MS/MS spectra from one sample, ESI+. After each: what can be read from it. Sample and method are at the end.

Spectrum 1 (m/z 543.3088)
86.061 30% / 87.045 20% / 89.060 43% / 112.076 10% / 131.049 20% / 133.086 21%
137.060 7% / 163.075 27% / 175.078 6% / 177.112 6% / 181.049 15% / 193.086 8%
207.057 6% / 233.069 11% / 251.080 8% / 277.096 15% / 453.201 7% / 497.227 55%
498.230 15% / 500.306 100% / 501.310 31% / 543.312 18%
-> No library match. Formula: undetermined. Mass differences fit HNCO to 500.306. Low-mass fragments fit 89.060 C4H9O2+, 87.045 C4H7O2+, 86.061 C4H8NO+. Possible markers: 89.060 (polyethylene glycol unit). It comes off at 2.2 min.

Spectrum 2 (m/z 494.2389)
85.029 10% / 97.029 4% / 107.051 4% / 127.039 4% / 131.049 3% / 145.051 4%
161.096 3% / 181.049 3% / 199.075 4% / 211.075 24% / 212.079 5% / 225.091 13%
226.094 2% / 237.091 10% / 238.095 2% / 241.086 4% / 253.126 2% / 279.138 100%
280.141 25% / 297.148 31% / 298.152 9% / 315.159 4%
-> Likely formula C25H32O9 ([M+NH4]+, ion C25H36NO9+). It comes off at 2.4 min.

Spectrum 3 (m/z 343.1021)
81.034 6% <C5H5O+> / 85.029 4% <C4H5O2+> / 89.060 8% <C4H9O2+> / 109.029 4% / 123.044 3% / 133.086 5%
140.047 6% / 155.070 5% <C8H11O3+> / 181.049 100% <C9H9O4+> / 182.053 11% / 199.060 4% <C9H11O5+> / 211.075 79% <C14H11O2+>
223.075 4% / 225.091 27% / 245.096 5% / 249.091 5% / 253.086 4% / 263.106 13%
273.091 7% / 291.101 12% / 309.112 13% / 325.092 7% <C15H17O8+ (loss of H2O)>
-> Tentatively COc1cc(C(=O)OCC2OC(O)C(O)C(O)C2O)cc(OC)c1O or a related isomer (C15H20O10, [M+H-H2O]+). It comes off at 2.4 min.
Structure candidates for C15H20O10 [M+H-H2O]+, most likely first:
COc1cc(C(=O)OCC2OC(O)C(O)C(O)C2O)cc(OC)c1O (38%)
Benzoic acid + 1O, 2MeO, O-Hex, COc1cc(C(=O)OC2OC(CO)C(O)C(O)C2O)cc(OC)c1O (6%)
other (56%)

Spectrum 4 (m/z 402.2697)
87.045 5% <C4H7O2+> / 89.060 81% <C4H9O2+> / 90.063 4% / 103.076 100% <C5H11O2+> / 104.079 7% / 133.086 56%
134.089 5% / 147.101 37% <C7H15O3+> / 148.105 3% / 167.070 4% <C9H11O3+> / 177.112 17% / 217.086 3%
218.089 3% / 221.138 3% / 316.089 5% / 330.109 2% / 331.113 8% / 341.216 2%
384.152 4% / 385.243 27% <C17H37O9+ (loss of NH3)> / 386.247 7% / 402.270 3% <C17H40NO9+ (precursor)>
-> Likely COCCOCCOCCOCCOCCOCCOCCOCCO (C17H36O9, [M+NH4]+). Likely class: Organooxygen compounds. It comes off at 2.3 min.
Structure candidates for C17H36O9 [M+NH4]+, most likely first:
COCCOCCOCCOCCOCCOCCOCCOCCO (77%)
other (23%)

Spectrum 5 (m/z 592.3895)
87.045 11% <C4H7O2+> / 89.060 100% <C4H9O2+> / 90.063 5% / 131.070 5% <C6H11O3+> / 133.086 83% / 134.089 6%
175.096 3% / 177.112 32% / 178.115 3% / 221.138 6% <C10H21O5+> / 265.164 2% / 283.176 2%
547.332 17% <C24H51O13+ (loss of C2H7N)> / 548.336 6% / 592.390 19% <C26H58NO13+ (precursor)>
-> Likely formula C26H54O13 ([M+NH4]+, ion C26H58NO13+). It comes off at 2.4 min.
Structure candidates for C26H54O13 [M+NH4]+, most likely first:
CCOCCOCCOCCOCCOCCOCCOCCOCCOCCOCCOCCOCCO (43%)
OCCOCCOCCOCCOCCOCCCCOCCOCCOCCOCCOCCOCCO (5%)
other (52%)

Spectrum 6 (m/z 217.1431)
79.055 25% <C6H7+> / 81.070 15% <C6H9+> / 83.086 27% <C6H11+> / 97.102 75% <C7H13+> / 98.105 6% / 107.086 31% <C8H11+>
125.096 49% <C8H13O+ (loss of C3H8O3)> / 129.070 11% <C10H9+ (loss of CH12O4)> / 131.085 22% <C10H11+ (loss of CH10O4)> / 141.070 13% / 143.107 8% <C8H15O2+ (loss of C3H6O2)> / 157.065 15%
158.072 6% / 159.080 29% / 169.064 11% / 174.067 35% / 175.075 11% / 186.067 9%
189.091 100% / 191.106 9% / 201.091 39% / 217.143 96% <C11H21O4+ (precursor)>
-> Likely formula C11H20O4 ([M+H]+, ion C11H21O4+). It comes off at 2.3 min.

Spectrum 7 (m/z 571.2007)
85.029 2% / 155.070 3% / 167.070 7% <C9H11O3+> / 181.049 100% <C9H9O4+> / 181.088 2% / 182.053 10%
193.086 2% / 199.060 4% / 205.086 3% / 219.101 11% <C13H15O3+> / 220.105 3% / 239.091 3%
319.117 3% / 325.091 2% / 343.103 3%
-> Likely formula C26H34O14 ([M+H]+, ion C26H35O14+). It comes off at 2.3 min.

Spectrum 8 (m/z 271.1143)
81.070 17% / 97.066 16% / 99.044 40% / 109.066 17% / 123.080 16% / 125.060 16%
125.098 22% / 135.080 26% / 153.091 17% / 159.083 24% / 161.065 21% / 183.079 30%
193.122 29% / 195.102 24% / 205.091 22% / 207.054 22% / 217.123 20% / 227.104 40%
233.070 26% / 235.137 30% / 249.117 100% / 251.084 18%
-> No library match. Formula: undetermined. Low-mass fragments fit 99.044 C5H7O2+, 81.070 C6H9+. It comes off at 2.3 min.

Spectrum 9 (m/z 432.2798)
87.045 8% <C4H7O2+> / 89.060 100% <C4H9O2+> / 90.063 5% / 131.070 2% / 133.086 72% / 134.089 5%
177.112 23% / 178.115 2% / 181.049 2% / 221.138 4% / 283.174 2% / 303.086 4%
327.201 3% / 371.227 3% / 415.253 23% <C18H39O10+ (loss of NH3)> / 416.257 6%
-> Likely Nonaethylene glycol, OCCOCCOCCOCCOCCOCCOCCOCCOCCO (C18H38O10, [M+NH4]+). It comes off at 2.3 min.
Structure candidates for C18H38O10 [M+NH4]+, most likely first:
Nonaethylene glycol, OCCOCCOCCOCCOCCOCCOCCOCCOCCO (87%)
other (13%)

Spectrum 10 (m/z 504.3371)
87.045 7% <C4H7O2+> / 89.060 100% <C4H9O2+> / 90.064 5% / 131.070 4% / 133.086 92% / 134.089 7%
175.096 2% / 177.112 33% / 178.115 4% / 221.138 6% <C10H21O5+> / 265.164 2% / 283.175 2%
327.200 2% / 371.228 2% / 415.253 3% / 459.279 33% <C20H43O11+ (loss of C2H7N)> / 460.283 10% / 504.337 18% <C22H50NO11+ (precursor)>
-> [M+NH4]+ of C22H46O11; best candidate, uncertain: CCOCCOCCOCCOCCOCCOCCOCCOCCOCCOCCO. Likely class: Organooxygen compounds. It comes off at 2.2 min.
Structure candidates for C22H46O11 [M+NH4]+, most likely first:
CCOCCOCCOCCOCCOCCOCCOCCOCCOCCOCCO (64%)
OCCOCCOCCOCCOCCCCOCCOCCOCCOCCOCCO (3%)
other (33%)

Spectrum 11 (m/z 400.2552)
87.045 11% <C4H7O2+> / 89.060 100% <C4H9O2+> / 99.044 11% <C5H7O2+> / 101.060 18% <C5H9O2+> / 103.039 4% <C4H7O3+> / 103.076 4%
131.071 4% / 133.086 76% / 145.050 14% <C6H9O4+> / 145.086 7% <C7H13O3+> / 177.112 24% / 221.138 5% <C10H21O5+>
239.149 5% <C10H23O6+> / 283.174 7% <C12H27O7+> / 327.201 28% <C14H31O8+ (loss of C3H7NO)> / 328.204 5% / 330.109 4% / 355.196 7% <C15H31O9+ (loss of C2H7N)>
383.150 4% / 383.229 3% / 385.244 13% / 400.254 16% <C17H38NO9+ (precursor)>
-> Likely formula C17H34O9 ([M+NH4]+, ion C17H38NO9+). It comes off at 2.2 min.
Structure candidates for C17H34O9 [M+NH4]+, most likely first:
CCOC(=O)CCOCCOCCOCCOCCOCCOCCO (24%)
OCCOCCOCCOCCOCCOCCOCCOCC1CO1 (11%)
other (65%)

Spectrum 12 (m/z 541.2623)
85.030 1% / 87.045 1% / 89.060 1% <C4H9O2+> / 133.088 1% / 137.060 1% <C8H9O2+> / 151.039 4% <C8H7O3+>
181.049 6% <C9H9O4+> / 219.101 1% <C13H15O3+> / 249.118 1% / 271.130 3% <C12H24KO4+> / 329.083 1% / 479.186 1% <C19H36KO11+ (loss of C3H10O)>
481.170 1% / 541.262 100% <C22H46KO12+ (precursor)>
-> Likely undecaethylene glycol, OCCOCCOCCOCCOCCOCCOCCOCCOCCOCCOCCO (C22H46O12, [M+K]+). Another ion of the same compound would help confirm this. It comes off at 2.4 min.

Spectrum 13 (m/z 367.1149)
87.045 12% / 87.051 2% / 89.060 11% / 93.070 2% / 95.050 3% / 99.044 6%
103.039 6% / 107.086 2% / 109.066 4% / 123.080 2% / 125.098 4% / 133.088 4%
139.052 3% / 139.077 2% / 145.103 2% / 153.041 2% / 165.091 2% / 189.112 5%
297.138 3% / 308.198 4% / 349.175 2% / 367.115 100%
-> Composition C19H20NaO6+; not identified further. Another ion of the same compound would help confirm this. It comes off at 2.4 min.

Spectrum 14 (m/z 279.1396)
89.060 6% / 107.049 10% <C7H7O+> / 109.029 7% <C6H5O2+> / 117.070 8% <C9H9+> / 131.049 6% <C9H7O+> / 135.080 7% <C9H11O+>
138.032 16% / 145.065 5% <C10H9O+> / 147.038 6% / 160.045 16% / 182.059 11% / 199.075 9% <C13H11O2+ (loss of C6H8)>
204.072 8% / 211.075 56% <C14H11O2+ (loss of C5H8)> / 212.079 11% / 223.075 7% <C15H11O2+ (loss of C4H8)> / 225.091 54% <C15H13O2+ (loss of C4H6)> / 226.095 9%
237.091 52% <C16H13O2+ (loss of C3H6)> / 238.095 12% / 251.106 5% <C17H15O2+ (loss of C2H4)> / 279.138 100% <C19H19O2+ (precursor)>
-> Likely formula C19H18O2 ([M+H]+, ion C19H19O2+). It comes off at 2.4 min.

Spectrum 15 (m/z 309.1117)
89.060 3% / 99.044 3% / 109.065 2% / 123.081 2% / 125.096 2% / 181.049 2%
183.080 3% / 211.075 100% <C14H11O2+ (loss of C5H6O2)> / 212.078 18% / 223.075 5% <C15H11O2+ (loss of C4H6O2)> / 225.091 34% <C15H13O2+ (loss of C4H4O2)> / 226.094 7%
231.080 2% / 245.096 7% <C18H13O+ (loss of CH2O2 + H2O)> / 249.091 7% <C17H13O2+ (loss of C2H4O2)> / 263.106 25% <C18H15O2+ (loss of CH2O2)> / 264.110 6% / 267.101 3%
273.090 7% <C19H13O2+ (loss of 2 H2O)> / 291.101 20% <C19H15O3+ (loss of H2O)> / 292.104 6% / 309.112 11% <C19H17O4+ (precursor)>
-> Tentative composition C19H17O4+. It comes off at 2.4 min.
Structure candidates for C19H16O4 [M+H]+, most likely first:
O=C1C=Cc2ccc(O)c(c2)-c2cc(ccc2O)CCC(=O)C1 (in silico) (7%)
O=C1C=CC(=O)Cc2ccc(O)c(c2)-c2cc(ccc2O)CC1 (in silico) (4%)
other (89%)

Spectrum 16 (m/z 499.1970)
81.034 4% <C5H5O+> / 85.029 6% <C4H5O2+> / 86.098 3% / 87.045 6% <C4H7O2+> / 89.060 12% <C4H9O2+> / 97.030 6%
103.039 5% <C4H7O3+> / 127.041 7% / 131.036 3% / 133.086 7% / 143.070 4% <C7H11O3+> / 151.039 14% <C8H7O3+>
153.018 54% <C7H5O4+> / 153.057 5% / 154.021 6% / 171.029 10% <C7H7O5+> / 181.049 6% <C9H9O4+> / 185.081 17% <C9H13O4+>
293.143 4% / 297.062 5% <C13H13O8+> / 456.282 4% / 499.193 100% <C25H32NaO9+ (precursor)>
-> Tentative composition C25H32NaO9+. A better scan would help confirm this. It comes off at 2.4 min.

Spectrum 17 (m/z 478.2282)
85.029 35% <C4H5O2+> / 87.045 45% <C4H7O2+> / 89.060 49% <C4H9O2+> / 90.063 12% / 97.029 53% <C5H5O2+> / 107.049 76% <C7H7O+>
115.039 100% <C5H7O3+> / 127.039 10% <C6H7O3+> / 133.050 82% <C5H9O4+> / 133.086 30% / 134.089 12% / 145.050 13% <C6H9O4+>
149.060 35% <C9H9O2+> / 149.096 38% <C10H13O+> / 150.076 17% <C5H12NO4+> / 173.060 10% <C11H9O2+> / 173.096 15% <C12H13O+> / 185.096 7% <C13H13O+>
191.107 14% <C12H15O2+> / 203.070 12% <C12H11O3+> / 215.106 11% <C14H15O2+> / 245.117 14% <C15H17O3+>
-> Tentatively CC(CCc1ccc(O)cc1)OC1OC(COC2OCC(O)(CO)C2O)C(O)C(O)C1O or a related isomer (C21H32O11, [M+NH4]+). Likely class: Fatty Acyls. It comes off at 2.2 min.
Structure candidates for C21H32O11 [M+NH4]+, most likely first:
CC(CCc1ccc(O)cc1)OC1OC(COC2OCC(O)(CO)C2O)C(O)C(O)C1O (63%)
CC(CCc1ccc(O)cc1)OC1OC(COC2OC(CO)C(O)C2O)C(O)C(O)C1O (6%)
CC(CCc1ccc(O)cc1)OC1OC(COC2OCC(O)C(O)C2O)C(O)C(O)C1O (3%)
other (28%)

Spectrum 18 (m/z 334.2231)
97.102 5% <C7H13+> / 125.096 6% <C8H13O+> / 215.128 100% <C11H19O4+> / 216.131 15% / 334.223 31% <C16H32NO6+ (precursor)>
-> Tentative composition C16H32NO6+. A better scan would help confirm this. It comes off at 2.3 min.

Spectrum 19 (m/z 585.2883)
87.045 1% <C4H7O2+> / 89.060 2% <C4H9O2+> / 133.086 1% / 151.039 1% <C8H7O3+> / 167.073 1% / 181.049 3% <C9H9O4+>
293.143 1% / 585.288 100% <C24H50KO13+ (precursor)>
-> Tentatively dodecaethylene glycol, OCCOCCOCCOCCOCCOCCOCCOCCOCCOCCOCCOCCO or a related isomer (C24H50O13, [M+K]+). A better scan would help confirm this. It comes off at 2.4 min.
Structure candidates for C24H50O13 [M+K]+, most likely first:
dodecaethylene glycol, OCCOCCOCCOCCOCCOCCOCCOCCOCCOCCOCCOCCO (34%)
other (66%)

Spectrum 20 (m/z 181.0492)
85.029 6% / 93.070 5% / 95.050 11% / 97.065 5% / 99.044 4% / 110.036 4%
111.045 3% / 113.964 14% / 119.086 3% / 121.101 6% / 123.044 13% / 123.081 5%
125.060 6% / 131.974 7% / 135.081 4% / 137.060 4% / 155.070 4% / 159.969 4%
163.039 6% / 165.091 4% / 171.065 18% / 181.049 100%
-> Composition C9H9O4+; not identified further. Possibly formed in the source. It comes off at 2.4 min.

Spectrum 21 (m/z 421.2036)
123.044 1% / 131.086 1% / 139.039 1% <C7H7O3+> / 159.080 1% <C11H11O+> / 161.059 1% / 161.096 1% <C11H13O+>
163.075 1% <C10H11O2+> / 167.070 5% <C9H11O3+> / 187.075 2% <C12H11O2+> / 189.091 1% <C12H13O2+> / 193.086 1% <C11H13O3+> / 204.078 1%
219.101 1% / 249.112 16% <C14H17O4+> / 250.115 3% / 290.161 6% / 291.164 1% / 375.199 2% <C16H32NaO8+ (loss of CH2O2)>
421.204 100% <C17H34NaO10+ (precursor)>
-> Tentative composition C17H34NaO10+. Another ion of the same compound would help confirm this. It comes off at 2.4 min.

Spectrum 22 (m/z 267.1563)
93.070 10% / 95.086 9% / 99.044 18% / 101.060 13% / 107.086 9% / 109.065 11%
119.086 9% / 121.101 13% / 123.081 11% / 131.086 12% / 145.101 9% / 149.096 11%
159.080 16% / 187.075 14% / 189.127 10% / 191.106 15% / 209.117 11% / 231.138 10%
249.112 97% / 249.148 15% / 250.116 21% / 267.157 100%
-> Tentative composition C13H24NaO4+. The call may need more than this one scan. It comes off at 2.4 min.

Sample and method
Source: Homo sapiens
Acquired on: Q Exactive
Preparation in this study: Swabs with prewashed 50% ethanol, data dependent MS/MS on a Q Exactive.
Extract: 50% ethanol swab
Material: skin or object surface swab
Data set: MS Group 4 Person 4.1 through 4.4
Accession: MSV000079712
